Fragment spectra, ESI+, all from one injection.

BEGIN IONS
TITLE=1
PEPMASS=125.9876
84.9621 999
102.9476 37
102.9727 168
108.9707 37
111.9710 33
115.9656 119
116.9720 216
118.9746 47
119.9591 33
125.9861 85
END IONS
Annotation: Reads as inorganic or metal-containing ion. tR 14.8 min.

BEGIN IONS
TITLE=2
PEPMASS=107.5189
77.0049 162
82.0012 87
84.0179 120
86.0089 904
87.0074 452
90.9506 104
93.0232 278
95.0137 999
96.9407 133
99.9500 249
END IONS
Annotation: Formula: undetermined. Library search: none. tR 14.9 min.

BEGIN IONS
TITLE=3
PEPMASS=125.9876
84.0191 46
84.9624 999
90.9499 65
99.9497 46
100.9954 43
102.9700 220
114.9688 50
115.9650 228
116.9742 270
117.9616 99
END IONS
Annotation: Reads as inorganic or metal-containing ion. tR 14.9 min.

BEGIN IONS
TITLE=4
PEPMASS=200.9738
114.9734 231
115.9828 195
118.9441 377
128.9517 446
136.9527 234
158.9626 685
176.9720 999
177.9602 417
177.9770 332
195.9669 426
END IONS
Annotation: Reads as inorganic or metal-containing ion. tR 14.9 min.

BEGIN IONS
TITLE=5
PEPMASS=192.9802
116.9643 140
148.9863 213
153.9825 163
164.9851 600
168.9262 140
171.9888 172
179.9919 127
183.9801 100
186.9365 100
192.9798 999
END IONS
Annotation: Reads as inorganic or metal-containing ion. tR 14.9 min.

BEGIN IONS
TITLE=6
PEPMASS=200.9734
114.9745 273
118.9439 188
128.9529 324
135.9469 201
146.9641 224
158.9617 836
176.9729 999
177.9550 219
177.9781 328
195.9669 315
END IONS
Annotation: Reads as inorganic or metal-containing ion. tR 14.9 min.

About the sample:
Sample origin: Mus musculus
Acquired on: maXis
This injection: strain: C57Bl/6; method: reverse phase C18, ESI positive, maXis Impact HD; material: feces; time: 11 months; extract: ethanol-water (9:1); genotype: Cd8a knockout; health: Colon, NASH, obese, CD8KO; antibiotics: none; treatment: high-fat diet
Dataset: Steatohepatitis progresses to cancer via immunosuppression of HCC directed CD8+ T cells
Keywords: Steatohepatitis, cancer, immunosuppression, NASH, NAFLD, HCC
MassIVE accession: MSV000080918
